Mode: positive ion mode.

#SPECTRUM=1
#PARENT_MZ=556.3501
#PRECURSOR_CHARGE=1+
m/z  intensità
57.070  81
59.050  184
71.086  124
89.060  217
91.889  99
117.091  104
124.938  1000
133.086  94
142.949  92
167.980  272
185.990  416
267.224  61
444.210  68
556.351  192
Fragments with one fitting formula: 133.086 C6H13O3+, 117.091 C6H13O2+, 89.060 C4H9O2+, 71.086 C5H11+, 59.050 C3H7O+, 57.070 C4H9+. Often a marker: 89.060 (polyethylene glycol unit); isomers are possible. Retention time: 6.5 min.

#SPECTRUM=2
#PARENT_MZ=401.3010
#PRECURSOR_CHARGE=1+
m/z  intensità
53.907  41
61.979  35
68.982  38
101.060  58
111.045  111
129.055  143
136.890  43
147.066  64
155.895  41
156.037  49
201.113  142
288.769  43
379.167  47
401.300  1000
Fragments with one fitting formula: 147.066 C6H11O4+, 129.055 C6H9O3+, 111.045 C6H7O2+, 101.060 C5H9O2+. Retention time: 7.7 min.

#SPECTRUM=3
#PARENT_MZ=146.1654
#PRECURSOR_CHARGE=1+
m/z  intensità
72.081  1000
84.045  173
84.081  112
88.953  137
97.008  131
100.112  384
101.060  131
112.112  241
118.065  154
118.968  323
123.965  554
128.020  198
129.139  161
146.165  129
Mass differences fit NH3 to 129.139. [M+H]+ of C7H19N3; probably spermidine, NCCCCNCCCN or a near isomer. Retention time: 8.9 min.

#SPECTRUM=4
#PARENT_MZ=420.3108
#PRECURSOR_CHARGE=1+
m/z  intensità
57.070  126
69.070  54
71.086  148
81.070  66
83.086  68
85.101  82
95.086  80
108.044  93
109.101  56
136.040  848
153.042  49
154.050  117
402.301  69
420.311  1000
[M+H]+ of C25H41NO4; probably 2-hydroxy-5-(octadecanoylamino)benzoic acid, CCCCCCCCCCCCCCCCCC(=O)Nc1ccc(O)c(C(=O)O)c1 or a near isomer. Class: Benzene and substituted derivatives. Estimated probability 0.73. Retention time: 7.3 min.
Candidates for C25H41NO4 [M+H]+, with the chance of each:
2-hydroxy-5-(octadecanoylamino)benzoic acid, CCCCCCCCCCCCCCCCCC(=O)Nc1ccc(O)c(C(=O)O)c1 73%
none of these 27%

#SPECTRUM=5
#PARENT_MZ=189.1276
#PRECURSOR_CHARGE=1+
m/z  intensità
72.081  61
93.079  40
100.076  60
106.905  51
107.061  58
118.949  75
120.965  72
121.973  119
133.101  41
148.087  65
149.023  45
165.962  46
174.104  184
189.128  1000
Tentative composition C13H17O+. This spectrum alone may not be enough to confirm it. Retention time: 6.6 min.

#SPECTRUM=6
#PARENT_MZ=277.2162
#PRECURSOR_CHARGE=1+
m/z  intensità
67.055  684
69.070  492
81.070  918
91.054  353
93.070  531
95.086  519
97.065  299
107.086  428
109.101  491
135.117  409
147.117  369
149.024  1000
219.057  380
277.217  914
Composition C18H29O2+; not identified further. May be an in-source fragment. Estimated probability 0.99. Retention time: 6.4 min.

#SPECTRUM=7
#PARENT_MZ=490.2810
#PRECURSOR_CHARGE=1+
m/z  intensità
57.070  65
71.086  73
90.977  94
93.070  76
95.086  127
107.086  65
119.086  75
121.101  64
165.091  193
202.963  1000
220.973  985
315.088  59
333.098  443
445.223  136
Mass differences fit C2H7N to 445.223. Fragments with one fitting formula: 121.101 C9H13+, 119.086 C9H11+, 107.086 C8H11+, 95.086 C7H11+, 93.070 C7H9+, 71.086 C5H11+, 57.070 C4H9+. Retention time: 6.0 min.

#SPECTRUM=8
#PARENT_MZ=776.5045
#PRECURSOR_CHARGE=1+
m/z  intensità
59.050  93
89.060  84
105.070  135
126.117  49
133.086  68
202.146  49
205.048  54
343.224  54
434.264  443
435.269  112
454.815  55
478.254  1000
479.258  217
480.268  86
Fragments with one fitting formula: 133.086 C6H13O3+, 105.070 C8H9+, 89.060 C4H9O2+, 59.050 C3H7O+. Retention time: 6.1 min.

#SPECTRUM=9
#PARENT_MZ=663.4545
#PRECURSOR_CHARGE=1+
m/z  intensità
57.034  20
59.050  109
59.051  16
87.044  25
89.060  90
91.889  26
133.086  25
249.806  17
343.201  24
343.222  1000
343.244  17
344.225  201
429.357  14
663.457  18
Fragments with one fitting formula: 89.060 C4H9O2+, 59.050 C3H7O+. Retention time: 6.1 min.

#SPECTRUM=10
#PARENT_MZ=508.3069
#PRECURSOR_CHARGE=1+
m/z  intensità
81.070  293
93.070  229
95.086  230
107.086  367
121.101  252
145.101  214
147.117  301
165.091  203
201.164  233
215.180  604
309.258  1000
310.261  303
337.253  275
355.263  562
Fragments with one fitting formula: 147.117 C11H15+, 145.101 C11H13+, 121.101 C9H13+, 107.086 C8H11+, 95.086 C7H11+, 93.070 C7H9+, 81.070 C6H9+. Tentative formulas, best first: C31H42NO5+, score 0.51. Retention time: 6.1 min.

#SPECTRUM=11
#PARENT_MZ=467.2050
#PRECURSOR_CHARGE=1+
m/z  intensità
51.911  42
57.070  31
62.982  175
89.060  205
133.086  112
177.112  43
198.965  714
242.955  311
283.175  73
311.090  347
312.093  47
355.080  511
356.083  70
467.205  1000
Fragments with one fitting formula: 133.086 C6H13O3+, 89.060 C4H9O2+. Often a marker: 133.086 (polyethylene glycol unit), 89.060 (polyethylene glycol unit); isomers are possible. Retention time: 6.0 min.

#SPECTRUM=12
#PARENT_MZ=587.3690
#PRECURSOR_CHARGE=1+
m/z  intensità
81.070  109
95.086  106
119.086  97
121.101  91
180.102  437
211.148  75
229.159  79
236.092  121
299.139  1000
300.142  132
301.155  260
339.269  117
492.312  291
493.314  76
Tentative composition C33H51N2O7+. Estimated probability 0.83. Retention time: 5.9 min.

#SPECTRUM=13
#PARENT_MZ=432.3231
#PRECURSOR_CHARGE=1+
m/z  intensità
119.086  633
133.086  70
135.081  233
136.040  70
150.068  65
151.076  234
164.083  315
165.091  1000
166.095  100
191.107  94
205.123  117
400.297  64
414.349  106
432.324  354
Fragments with one fitting formula: 165.091 C10H13O2+, 151.076 C9H11O2+, 135.081 C9H11O+, 133.086 C6H13O3+, 119.086 C9H11+. Tentative formulas, best first: C23H47NO4P+, score 0.15; C25H42N3O3+, score 0.10. Retention time: 7.2 min.

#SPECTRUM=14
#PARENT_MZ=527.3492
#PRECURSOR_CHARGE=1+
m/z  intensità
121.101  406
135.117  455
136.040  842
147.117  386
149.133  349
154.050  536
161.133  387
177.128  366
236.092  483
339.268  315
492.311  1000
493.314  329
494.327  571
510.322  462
Mass differences fit NH3 to 510.322. Fragments with one fitting formula: 161.133 C12H17+, 154.050 C7H8NO3+, 149.133 C11H17+, 147.117 C11H15+, 135.117 C10H15+, 121.101 C9H13+. Tentative formulas, best first: C31H47N2O5+, score 0.51. Retention time: 5.9 min.

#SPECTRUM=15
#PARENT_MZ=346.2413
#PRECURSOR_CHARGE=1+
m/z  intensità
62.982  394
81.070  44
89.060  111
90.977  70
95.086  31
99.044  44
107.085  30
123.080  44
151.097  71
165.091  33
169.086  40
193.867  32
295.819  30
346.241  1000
Fragments with one fitting formula: 123.080 C8H11O+, 107.085 C8H11+, 99.044 C5H7O2+, 95.086 C7H11+, 89.060 C4H9O2+, 81.070 C6H9+. Often a marker: 89.060 (polyethylene glycol unit); isomers are possible. Retention time: 6.7 min.

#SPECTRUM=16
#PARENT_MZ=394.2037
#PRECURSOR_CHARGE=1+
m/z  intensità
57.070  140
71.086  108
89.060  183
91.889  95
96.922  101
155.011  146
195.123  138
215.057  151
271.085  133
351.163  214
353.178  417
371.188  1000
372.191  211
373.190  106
Fragments with one fitting formula: 89.060 C4H9O2+, 71.086 C5H11+, 57.070 C4H9+. Often a marker: 89.060 (polyethylene glycol unit); isomers are possible. Retention time: 6.1 min.

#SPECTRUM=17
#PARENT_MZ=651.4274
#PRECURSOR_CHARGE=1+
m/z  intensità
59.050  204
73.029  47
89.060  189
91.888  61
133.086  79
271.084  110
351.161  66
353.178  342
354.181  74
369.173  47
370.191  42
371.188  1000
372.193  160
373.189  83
Fragments with one fitting formula: 133.086 C6H13O3+, 89.060 C4H9O2+, 59.050 C3H7O+. Often a marker: 89.060 (polyethylene glycol unit); isomers are possible. Retention time: 6.1 min.

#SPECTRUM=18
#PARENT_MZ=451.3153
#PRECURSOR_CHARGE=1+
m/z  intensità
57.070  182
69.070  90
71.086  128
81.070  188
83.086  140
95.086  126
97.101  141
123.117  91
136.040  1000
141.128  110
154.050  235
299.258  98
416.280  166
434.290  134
Mass differences fit NH3 to 434.290, H2O + NH3 to 416.280. Fragments with one fitting formula: 154.050 C7H8NO3+, 141.128 C9H17O+, 97.101 C7H13+, 95.086 C7H11+, 83.086 C6H11+, 81.070 C6H9+, 71.086 C5H11+, 57.070 C4H9+. Retention time: 6.1 min.

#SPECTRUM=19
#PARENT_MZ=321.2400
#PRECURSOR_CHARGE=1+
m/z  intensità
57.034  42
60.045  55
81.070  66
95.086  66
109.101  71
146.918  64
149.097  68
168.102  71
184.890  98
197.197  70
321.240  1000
Composition C18H34NaO3+; not identified further. Another ion of the same compound would help confirm this. Retention time: 6.9 min.

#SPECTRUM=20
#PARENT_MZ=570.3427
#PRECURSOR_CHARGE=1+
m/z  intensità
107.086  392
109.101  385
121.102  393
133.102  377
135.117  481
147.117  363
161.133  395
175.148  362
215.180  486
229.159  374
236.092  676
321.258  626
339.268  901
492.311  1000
C33H48NO7+; most likely C33H47NO7 as [M+H]+. No structure assigned. Class: Steroids and steroid derivatives. Estimated probability 0.77. Retention time: 5.8 min.

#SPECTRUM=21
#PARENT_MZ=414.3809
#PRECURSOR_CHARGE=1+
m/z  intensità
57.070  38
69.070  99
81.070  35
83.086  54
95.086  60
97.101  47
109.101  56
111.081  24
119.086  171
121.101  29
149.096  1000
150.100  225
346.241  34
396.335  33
Fragments with one fitting formula: 149.096 C10H13O+, 119.086 C9H11+, 109.101 C8H13+, 95.086 C7H11+, 83.086 C6H11+, 69.070 C5H9+. Retention time: 7.0 min.

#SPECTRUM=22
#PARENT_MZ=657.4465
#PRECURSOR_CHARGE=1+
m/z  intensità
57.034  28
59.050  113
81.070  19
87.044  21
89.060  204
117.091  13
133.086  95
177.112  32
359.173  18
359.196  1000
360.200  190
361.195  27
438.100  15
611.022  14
Fragments with one fitting formula: 133.086 C6H13O3+, 89.060 C4H9O2+, 59.050 C3H7O+. Often a marker: 89.060 (polyethylene glycol unit); isomers are possible. Retention time: 6.1 min.

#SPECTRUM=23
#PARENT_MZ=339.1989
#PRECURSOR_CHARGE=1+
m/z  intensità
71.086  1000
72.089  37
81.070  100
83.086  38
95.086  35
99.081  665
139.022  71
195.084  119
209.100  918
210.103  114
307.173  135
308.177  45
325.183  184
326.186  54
Mass differences fit CH4O to 307.173. Fragments with one fitting formula: 99.081 C6H11O+, 81.070 C6H9+, 71.086 C5H11+. Tentative formulas, best first: C19H31O3S+, score 0.79. Retention time: 6.4 min.

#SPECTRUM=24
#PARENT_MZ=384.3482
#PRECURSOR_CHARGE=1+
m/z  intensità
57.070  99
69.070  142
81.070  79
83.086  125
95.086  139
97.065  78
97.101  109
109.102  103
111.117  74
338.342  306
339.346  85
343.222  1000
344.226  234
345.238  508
Tentative composition C23H46NO3+. Some main peaks are unassigned, so the spectrum may be mixed. Retention time: 7.0 min.

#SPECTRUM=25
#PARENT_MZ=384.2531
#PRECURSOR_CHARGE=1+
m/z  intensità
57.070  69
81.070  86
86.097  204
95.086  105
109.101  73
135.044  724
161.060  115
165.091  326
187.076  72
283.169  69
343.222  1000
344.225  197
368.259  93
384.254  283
Composition C24H34NO3+; not identified further. Class: Benzodioxoles. Estimated probability 1.00. Retention time: 6.2 min.

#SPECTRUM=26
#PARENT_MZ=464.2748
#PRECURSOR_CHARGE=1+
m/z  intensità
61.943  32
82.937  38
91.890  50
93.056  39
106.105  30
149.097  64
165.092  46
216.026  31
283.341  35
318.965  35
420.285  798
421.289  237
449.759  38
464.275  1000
Mass differences fit CO2 to 420.285. Fragments with one fitting formula: 165.092 C10H13O2+, 149.097 C10H13O+. Retention time: 7.3 min.

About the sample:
Sample origin: Homo sapiens
Mass spectrometer: Q Exactive
Preparation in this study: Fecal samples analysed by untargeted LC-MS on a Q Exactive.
Study design: Untargeted LC-MS metabolomics of stool samples from people with inflammatory bowel disease. The runs include solvent blanks and pooled QC mixes alongside the fecal samples. No intervention or comparison groups are defined.
Sample: clinical group: inflammatory bowel disease; material: feces
Study: IBD Stool Samples Metabolomics
Repository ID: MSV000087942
